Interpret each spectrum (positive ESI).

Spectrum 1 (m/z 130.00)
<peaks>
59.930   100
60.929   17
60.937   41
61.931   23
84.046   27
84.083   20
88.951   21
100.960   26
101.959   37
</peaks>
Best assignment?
Reads as inorganic or metal-containing ion. Eluted at 13.8 min.

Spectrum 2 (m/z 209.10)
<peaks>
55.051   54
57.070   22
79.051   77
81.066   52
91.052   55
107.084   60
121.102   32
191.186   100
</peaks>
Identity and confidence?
Reads as inorganic or metal-containing ion. A better scan would help confirm this. Eluted at 13.8 min.

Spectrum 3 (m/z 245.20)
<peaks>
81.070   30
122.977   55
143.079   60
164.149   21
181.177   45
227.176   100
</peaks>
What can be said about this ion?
Reads as inorganic or metal-containing ion. A better scan would help confirm this. Eluted at 13.8 min.

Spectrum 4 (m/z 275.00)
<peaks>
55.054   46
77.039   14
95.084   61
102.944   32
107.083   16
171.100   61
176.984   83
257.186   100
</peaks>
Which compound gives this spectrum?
Reads as inorganic or metal-containing ion. A better scan would help confirm this. Eluted at 13.8 min.

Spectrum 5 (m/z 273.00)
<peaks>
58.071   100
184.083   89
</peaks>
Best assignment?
Reads as inorganic or metal-containing ion. A better scan would help confirm this. Eluted at 13.8 min.

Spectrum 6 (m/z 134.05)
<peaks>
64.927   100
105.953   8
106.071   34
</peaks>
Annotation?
Reads as inorganic or metal-containing ion. A better scan would help confirm this. Eluted at 13.8 min.

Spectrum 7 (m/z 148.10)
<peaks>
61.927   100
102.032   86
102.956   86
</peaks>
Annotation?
Reads as inorganic or metal-containing ion. A better scan would help confirm this. Eluted at 13.8 min.

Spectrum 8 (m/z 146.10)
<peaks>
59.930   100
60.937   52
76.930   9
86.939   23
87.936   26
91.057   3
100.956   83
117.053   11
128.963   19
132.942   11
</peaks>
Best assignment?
Reads as inorganic or metal-containing ion. Eluted at 13.8 min.

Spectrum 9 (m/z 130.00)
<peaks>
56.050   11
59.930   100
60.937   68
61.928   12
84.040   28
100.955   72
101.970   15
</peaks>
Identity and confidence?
Reads as inorganic or metal-containing ion. Eluted at 13.8 min.

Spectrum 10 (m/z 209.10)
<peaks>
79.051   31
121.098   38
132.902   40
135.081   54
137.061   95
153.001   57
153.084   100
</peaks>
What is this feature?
Reads as inorganic or metal-containing ion. A better scan would help confirm this. Eluted at 13.8 min.

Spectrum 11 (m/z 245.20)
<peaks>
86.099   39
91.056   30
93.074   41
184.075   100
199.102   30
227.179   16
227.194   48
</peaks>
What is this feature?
Reads as inorganic or metal-containing ion. A better scan would help confirm this. Eluted at 13.9 min.

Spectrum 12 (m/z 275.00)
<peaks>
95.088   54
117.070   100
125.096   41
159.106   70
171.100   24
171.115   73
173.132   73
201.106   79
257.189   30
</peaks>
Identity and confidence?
Reads as inorganic or metal-containing ion. A better scan would help confirm this. Eluted at 13.9 min.

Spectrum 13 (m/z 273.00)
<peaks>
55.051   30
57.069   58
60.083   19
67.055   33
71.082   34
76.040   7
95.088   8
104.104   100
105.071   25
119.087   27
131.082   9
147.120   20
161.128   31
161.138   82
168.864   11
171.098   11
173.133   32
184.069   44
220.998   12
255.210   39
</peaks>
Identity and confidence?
Reads as inorganic or metal-containing ion. A better scan would help confirm this. Eluted at 13.9 min.

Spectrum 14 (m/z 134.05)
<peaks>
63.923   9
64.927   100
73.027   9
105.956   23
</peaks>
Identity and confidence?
Reads as inorganic or metal-containing ion. A better scan would help confirm this. Eluted at 13.9 min.

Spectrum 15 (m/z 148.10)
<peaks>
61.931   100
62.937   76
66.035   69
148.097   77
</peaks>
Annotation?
Reads as inorganic or metal-containing ion. A better scan would help confirm this. Eluted at 13.9 min.

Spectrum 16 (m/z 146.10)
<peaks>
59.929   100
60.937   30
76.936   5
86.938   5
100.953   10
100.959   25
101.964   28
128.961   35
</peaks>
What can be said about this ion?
Reads as inorganic or metal-containing ion. Eluted at 13.9 min.

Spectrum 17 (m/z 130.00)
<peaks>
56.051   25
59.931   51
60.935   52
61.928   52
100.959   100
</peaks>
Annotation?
Reads as inorganic or metal-containing ion. A better scan would help confirm this. Eluted at 13.9 min.

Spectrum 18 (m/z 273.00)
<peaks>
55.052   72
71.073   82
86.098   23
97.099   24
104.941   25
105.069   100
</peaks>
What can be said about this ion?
Reads as inorganic or metal-containing ion. A better scan would help confirm this. Eluted at 13.9 min.

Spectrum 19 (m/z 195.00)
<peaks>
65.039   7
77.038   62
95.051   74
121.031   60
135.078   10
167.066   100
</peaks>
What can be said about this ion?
No confident match or formula. Eluted at 13.9 min.

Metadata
Source: Mus musculus
Mass spectrometer: ABI Sciex 5600 TripleTOF
This injection: genotype: Ahr knockout (Ahr-/-); material: serum; treatment: none (chow diet); chromatography: Reversed phase; ACQUITY UPLC BEH C18 (100 x 2.1mm,1.7um)
Dataset: Six tryptophan metabolites in mouse serum
